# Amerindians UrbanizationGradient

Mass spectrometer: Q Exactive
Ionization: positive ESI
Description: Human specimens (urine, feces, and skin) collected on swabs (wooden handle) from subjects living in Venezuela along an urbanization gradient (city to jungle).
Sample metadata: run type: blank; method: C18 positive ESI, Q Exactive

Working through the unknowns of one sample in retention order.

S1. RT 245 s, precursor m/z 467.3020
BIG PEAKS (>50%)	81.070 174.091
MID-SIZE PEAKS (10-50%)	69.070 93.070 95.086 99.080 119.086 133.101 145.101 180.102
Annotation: Ion formula probably C26H43O7+.
Annotated peaks: 69.070 C5H9+; 81.070 C6H9+; 93.070 C7H9+; 95.086 C7H11+; 99.080 C6H11O+; 119.086 C9H11+; 145.101 C11H13+

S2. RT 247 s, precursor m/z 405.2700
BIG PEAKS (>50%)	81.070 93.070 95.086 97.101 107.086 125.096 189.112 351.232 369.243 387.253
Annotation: Small ions: 107.086 C8H11+, 97.101 C7H13+, 95.086 C7H11+, 93.070 C7H9+, 81.070 C6H9+. No confident formula. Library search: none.

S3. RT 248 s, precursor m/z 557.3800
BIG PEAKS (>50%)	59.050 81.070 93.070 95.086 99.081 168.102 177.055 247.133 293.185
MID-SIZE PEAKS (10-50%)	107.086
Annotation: Small ions: 107.086 C8H11+, 95.086 C7H11+, 93.070 C7H9+, 81.070 C6H9+, 59.050 C3H7O+. No confident formula. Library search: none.

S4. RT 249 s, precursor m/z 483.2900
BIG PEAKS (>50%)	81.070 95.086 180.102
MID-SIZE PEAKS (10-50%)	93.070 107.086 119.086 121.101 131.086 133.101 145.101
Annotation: Ion formula probably C21H43N2O10+. Another ion of the same compound would help confirm this.
Annotated peaks: 81.070 C6H9+; 93.070 C7H9+; 95.086 C7H11+; 107.086 C8H11+; 119.086 C9H11+; 131.086 C10H11+; 145.101 C11H13+; 180.102 C10H14NO2+

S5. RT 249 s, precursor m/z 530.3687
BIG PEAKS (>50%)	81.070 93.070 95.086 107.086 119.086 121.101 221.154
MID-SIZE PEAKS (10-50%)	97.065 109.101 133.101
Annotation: Ion formula probably C28H52NO8+.
Annotated peaks: 81.070 C6H9+; 93.070 C7H9+; 95.086 C7H11+; 97.065 C6H9O+; 107.086 C8H11+; 109.101 C8H13+; 119.086 C9H11+; 221.154 C14H21O2+

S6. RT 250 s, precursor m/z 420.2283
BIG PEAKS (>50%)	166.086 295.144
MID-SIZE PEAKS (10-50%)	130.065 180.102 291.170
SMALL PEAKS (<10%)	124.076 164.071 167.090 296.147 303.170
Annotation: Ion formula probably C25H30N3O3+.
Annotated peaks: 130.065 C9H8N+; 166.086 C9H12NO2+; 180.102 C10H14NO2+; 291.170 C16H23N2O3+ (loss of C9H7N); 295.144 C18H19N2O2+ (loss of C7H11NO); 303.170 C17H23N2O3+ (loss of C8H7N)

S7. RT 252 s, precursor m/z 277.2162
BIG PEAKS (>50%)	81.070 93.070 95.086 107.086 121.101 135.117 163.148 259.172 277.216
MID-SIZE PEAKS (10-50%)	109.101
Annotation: Composition C18H29O2+; not identified further.
Annotated peaks: 81.070 C6H9+ (loss of C12H20O2); 93.070 C7H9+ (loss of C11H20O2); 95.086 C7H11+ (loss of C11H18O2); 107.086 C8H11+ (loss of C10H18O2); 109.101 C8H13+ (loss of C10H16O2); 163.148 C12H19+ (loss of C6H10O2); 277.216 precursor

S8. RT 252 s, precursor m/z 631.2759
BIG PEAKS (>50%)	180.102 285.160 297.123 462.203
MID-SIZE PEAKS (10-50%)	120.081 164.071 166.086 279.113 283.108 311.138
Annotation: Small ions: 120.081 C8H10N+. Commonly read as 120.081 (phenylalanine immonium), though other structures fit. No confident formula. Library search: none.

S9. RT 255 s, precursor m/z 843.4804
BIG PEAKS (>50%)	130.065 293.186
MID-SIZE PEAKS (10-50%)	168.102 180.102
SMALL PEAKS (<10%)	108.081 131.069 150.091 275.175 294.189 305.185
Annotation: Ion formula probably C50H63N6O6+. Likely class: Indoles and derivatives.
Annotated peaks: 130.065 C9H8N+; 168.102 C9H14NO2+; 180.102 C10H14NO2+; 275.175 C16H23N2O2+; 293.186 C16H25N2O3+; 305.185 C17H25N2O3+

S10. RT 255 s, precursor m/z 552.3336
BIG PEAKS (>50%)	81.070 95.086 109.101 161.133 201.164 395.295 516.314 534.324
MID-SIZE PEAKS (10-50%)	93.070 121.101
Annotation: Composition C30H50NO6S+; not identified further. A better scan would help confirm this.
Annotated peaks: 81.070 C6H9+; 93.070 C7H9+; 95.086 C7H11+; 109.101 C8H13+; 161.133 C12H17+; 201.164 C15H21+; 395.295 C27H39O2+ (loss of C3H11NO4S); 516.314 C30H46NO4S+ (loss of 2 H2O); 534.324 C30H48NO5S+ (loss of H2O)

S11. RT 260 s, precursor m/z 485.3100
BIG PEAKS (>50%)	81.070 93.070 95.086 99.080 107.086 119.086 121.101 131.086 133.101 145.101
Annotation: Ion C26H45O8+, likely [M+H]+ of C26H44O8; structure open.
Annotated peaks: 81.070 C6H9+; 93.070 C7H9+; 95.086 C7H11+; 99.080 C6H11O+; 107.086 C8H11+; 119.086 C9H11+; 131.086 C10H11+; 145.101 C11H13+

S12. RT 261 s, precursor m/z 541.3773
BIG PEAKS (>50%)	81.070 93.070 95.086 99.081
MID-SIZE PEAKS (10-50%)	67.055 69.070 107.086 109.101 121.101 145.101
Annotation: Small ions: 145.101 C11H13+, 109.101 C8H13+, 107.086 C8H11+, 95.086 C7H11+, 93.070 C7H9+, 81.070 C6H9+, 69.070 C5H9+, 67.055 C5H7+. No confident formula. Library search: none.

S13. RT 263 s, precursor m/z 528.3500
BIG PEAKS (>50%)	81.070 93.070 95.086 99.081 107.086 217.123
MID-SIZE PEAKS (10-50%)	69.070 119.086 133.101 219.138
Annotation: Ion C28H50NO8+, likely [M+NH4]+ of C28H46O8; structure open.
Annotated peaks: 69.070 C5H9+; 81.070 C6H9+; 93.070 C7H9+; 95.086 C7H11+; 99.081 C6H11O+; 107.086 C8H11+; 119.086 C9H11+; 217.123 C14H17O2+; 219.138 C14H19O2+

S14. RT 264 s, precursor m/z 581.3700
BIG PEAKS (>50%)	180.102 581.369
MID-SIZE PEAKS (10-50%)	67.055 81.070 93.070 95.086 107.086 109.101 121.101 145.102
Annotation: Small ions: 145.102 C11H13+, 109.101 C8H13+, 107.086 C8H11+, 95.086 C7H11+, 93.070 C7H9+, 81.070 C6H9+, 67.055 C5H7+. No confident formula. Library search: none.

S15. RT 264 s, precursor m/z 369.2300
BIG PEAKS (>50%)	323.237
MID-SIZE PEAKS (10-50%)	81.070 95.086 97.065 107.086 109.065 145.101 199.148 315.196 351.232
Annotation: Small ions: 145.101 C11H13+, 107.086 C8H11+, 95.086 C7H11+, 81.070 C6H9+. No confident formula. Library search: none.

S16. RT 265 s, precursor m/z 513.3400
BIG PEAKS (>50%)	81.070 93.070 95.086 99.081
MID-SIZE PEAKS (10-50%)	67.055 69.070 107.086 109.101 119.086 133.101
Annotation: Ion formula probably C28H49O8+. A better scan would help confirm this.
Annotated peaks: 67.055 C5H7+; 69.070 C5H9+; 81.070 C6H9+; 93.070 C7H9+; 95.086 C7H11+; 99.081 C6H11O+; 107.086 C8H11+; 109.101 C8H13+; 119.086 C9H11+

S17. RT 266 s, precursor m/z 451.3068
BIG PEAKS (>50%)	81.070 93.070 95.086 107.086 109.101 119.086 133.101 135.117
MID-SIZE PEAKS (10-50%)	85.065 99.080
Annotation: Ion C26H43O6+, likely [M+H]+ of C26H42O6; structure open.
Annotated peaks: 81.070 C6H9+; 85.065 C5H9O+; 93.070 C7H9+; 95.086 C7H11+; 99.080 C6H11O+; 107.086 C8H11+; 109.101 C8H13+; 119.086 C9H11+

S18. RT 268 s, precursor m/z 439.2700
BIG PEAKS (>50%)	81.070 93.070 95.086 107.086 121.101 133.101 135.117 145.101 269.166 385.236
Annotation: Ion formula probably C24H39O7+. Another ion of the same compound would help confirm this.
Annotated peaks: 81.070 C6H9+; 93.070 C7H9+; 95.086 C7H11+; 107.086 C8H11+; 145.101 C11H13+; 385.236 C24H33O4+ (loss of 3 H2O)

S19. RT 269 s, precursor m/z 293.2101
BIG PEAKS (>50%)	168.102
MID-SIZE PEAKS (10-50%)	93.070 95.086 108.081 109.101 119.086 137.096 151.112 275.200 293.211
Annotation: Composition C18H29O3+; not identified further.
Annotated peaks: 93.070 C7H9+; 95.086 C7H11+ (loss of C11H18O3); 109.101 C8H13+ (loss of C10H16O3); 119.086 C9H11+ (loss of C9H18O3); 137.096 C9H13O+ (loss of C9H16O2); 151.112 C10H15O+ (loss of C8H14O2); 275.200 C18H27O2+ (loss of H2O); 293.211 precursor

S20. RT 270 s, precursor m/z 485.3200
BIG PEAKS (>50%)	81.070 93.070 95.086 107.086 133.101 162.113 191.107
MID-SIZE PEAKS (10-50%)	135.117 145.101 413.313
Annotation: Ion formula probably C28H46NaO5+.
Annotated peaks: 81.070 C6H9+; 93.070 C7H9+; 95.086 C7H11+; 107.086 C8H11+; 145.101 C11H13+; 191.107 C12H15O2+

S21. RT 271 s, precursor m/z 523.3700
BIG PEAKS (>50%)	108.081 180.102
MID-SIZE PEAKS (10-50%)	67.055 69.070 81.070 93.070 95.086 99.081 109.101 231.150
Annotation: Small ions: 109.101 C8H13+, 108.081 C7H10N+, 95.086 C7H11+, 93.070 C7H9+, 81.070 C6H9+, 69.070 C5H9+, 67.055 C5H7+. No confident formula. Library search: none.

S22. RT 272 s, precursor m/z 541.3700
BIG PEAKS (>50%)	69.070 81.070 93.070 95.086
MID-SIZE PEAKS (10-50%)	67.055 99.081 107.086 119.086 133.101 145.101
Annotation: Small ions: 145.101 C11H13+, 119.086 C9H11+, 107.086 C8H11+, 95.086 C7H11+, 93.070 C7H9+, 81.070 C6H9+, 69.070 C5H9+, 67.055 C5H7+. Tentative formulas, best first: C34H53O3S+ (score 0.15, explains 100%). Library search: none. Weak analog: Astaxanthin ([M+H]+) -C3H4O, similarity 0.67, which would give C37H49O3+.

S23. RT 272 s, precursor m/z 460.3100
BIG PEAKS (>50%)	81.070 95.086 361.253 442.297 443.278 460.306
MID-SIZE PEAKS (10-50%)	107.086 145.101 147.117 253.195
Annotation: Small ions: 145.101 C11H13+, 107.086 C8H11+, 95.086 C7H11+, 81.070 C6H9+. No confident formula. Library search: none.

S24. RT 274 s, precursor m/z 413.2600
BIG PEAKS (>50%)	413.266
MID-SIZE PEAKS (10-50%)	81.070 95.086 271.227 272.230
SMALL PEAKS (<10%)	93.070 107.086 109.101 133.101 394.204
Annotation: Small ions: 109.101 C8H13+, 107.086 C8H11+, 95.086 C7H11+, 93.070 C7H9+, 81.070 C6H9+. No confident formula. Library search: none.

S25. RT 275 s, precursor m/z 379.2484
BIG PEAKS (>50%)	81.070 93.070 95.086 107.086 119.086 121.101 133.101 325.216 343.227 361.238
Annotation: Ion C22H35O5+, likely [M+H]+ of C22H34O5; structure open.
Annotated peaks: 81.070 C6H9+; 93.070 C7H9+; 95.086 C7H11+; 107.086 C8H11+; 119.086 C9H11+; 325.216 C22H29O2+ (loss of 3 H2O); 343.227 C22H31O3+ (loss of 2 H2O); 361.238 C22H33O4+ (loss of H2O)

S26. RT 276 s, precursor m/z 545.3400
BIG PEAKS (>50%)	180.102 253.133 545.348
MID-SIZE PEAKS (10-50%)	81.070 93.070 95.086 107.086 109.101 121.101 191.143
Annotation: Small ions: 109.101 C8H13+, 107.086 C8H11+, 95.086 C7H11+, 93.070 C7H9+, 81.070 C6H9+. Tentative formulas, best first: C31H49N2O4S+ (score 0.17, explains 96%). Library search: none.

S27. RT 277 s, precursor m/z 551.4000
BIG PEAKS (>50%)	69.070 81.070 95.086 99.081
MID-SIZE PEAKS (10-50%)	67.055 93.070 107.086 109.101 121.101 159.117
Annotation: Small ions: 159.117 C12H15+, 109.101 C8H13+, 107.086 C8H11+, 95.086 C7H11+, 93.070 C7H9+, 81.070 C6H9+, 69.070 C5H9+, 67.055 C5H7+. Tentative formulas, best first: C38H51N2O+ (score 0.10, explains 96%). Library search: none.

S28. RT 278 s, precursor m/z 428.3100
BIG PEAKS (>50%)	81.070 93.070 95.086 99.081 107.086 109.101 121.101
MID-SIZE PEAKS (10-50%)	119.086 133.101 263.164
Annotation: Small ions: 119.086 C9H11+, 109.101 C8H13+, 107.086 C8H11+, 95.086 C7H11+, 93.070 C7H9+, 81.070 C6H9+. No confident formula. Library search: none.

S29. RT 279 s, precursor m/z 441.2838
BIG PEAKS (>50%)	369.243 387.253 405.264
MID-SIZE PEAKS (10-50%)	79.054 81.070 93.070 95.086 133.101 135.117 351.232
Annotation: Ion C24H41O7+, likely [M+H]+ of C24H40O7; structure open.
Annotated peaks: 79.054 C6H7+; 81.070 C6H9+; 93.070 C7H9+; 95.086 C7H11+; 351.232 C24H31O2+ (loss of H10O5); 369.243 C24H33O3+ (loss of H8O4); 387.253 C24H35O4+ (loss of 3 H2O); 405.264 C24H37O5+ (loss of 2 H2O)

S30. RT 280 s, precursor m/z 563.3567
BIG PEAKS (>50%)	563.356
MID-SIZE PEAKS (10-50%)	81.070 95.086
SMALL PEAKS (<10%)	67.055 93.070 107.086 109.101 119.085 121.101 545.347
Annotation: Neutral losses: H2O to 545.347. Small ions: 119.085 C9H11+, 109.101 C8H13+, 107.086 C8H11+, 95.086 C7H11+, 93.070 C7H9+, 81.070 C6H9+, 67.055 C5H7+. No confident formula. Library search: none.

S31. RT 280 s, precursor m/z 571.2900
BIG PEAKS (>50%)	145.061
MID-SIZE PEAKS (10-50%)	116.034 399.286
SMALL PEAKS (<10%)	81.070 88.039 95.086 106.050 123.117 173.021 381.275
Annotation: Small ions: 145.061 C5H9N2O3+, 116.034 C4H6NO3+, 106.050 C3H8NO3+, 95.086 C7H11+, 88.039 C3H6NO2+, 81.070 C6H9+. No confident formula. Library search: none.

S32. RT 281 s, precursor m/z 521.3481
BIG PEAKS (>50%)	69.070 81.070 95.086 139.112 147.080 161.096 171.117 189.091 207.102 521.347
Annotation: Composition C30H49O7+; not identified further. A better scan would help confirm this.
Annotated peaks: 69.070 C5H9+; 81.070 C6H9+; 95.086 C7H11+; 139.112 C9H15O+; 147.080 C10H11O+; 161.096 C11H13O+; 171.117 C13H15+; 189.091 C12H13O2+; 207.102 C12H15O3+; 521.347 precursor

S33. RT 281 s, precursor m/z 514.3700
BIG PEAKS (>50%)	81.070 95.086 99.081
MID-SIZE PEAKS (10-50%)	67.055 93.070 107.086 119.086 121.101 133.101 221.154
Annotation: Small ions: 119.086 C9H11+, 107.086 C8H11+, 95.086 C7H11+, 93.070 C7H9+, 81.070 C6H9+, 67.055 C5H7+. Tentative formulas, best first: C35H48NO2+ (score 0.18, explains 100%). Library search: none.

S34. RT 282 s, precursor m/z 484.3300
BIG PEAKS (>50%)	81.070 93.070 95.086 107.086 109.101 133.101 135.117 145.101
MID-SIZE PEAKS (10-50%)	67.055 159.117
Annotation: Small ions: 159.117 C12H15+, 145.101 C11H13+, 109.101 C8H13+, 107.086 C8H11+, 95.086 C7H11+, 93.070 C7H9+, 81.070 C6H9+, 67.055 C5H7+. No confident formula. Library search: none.
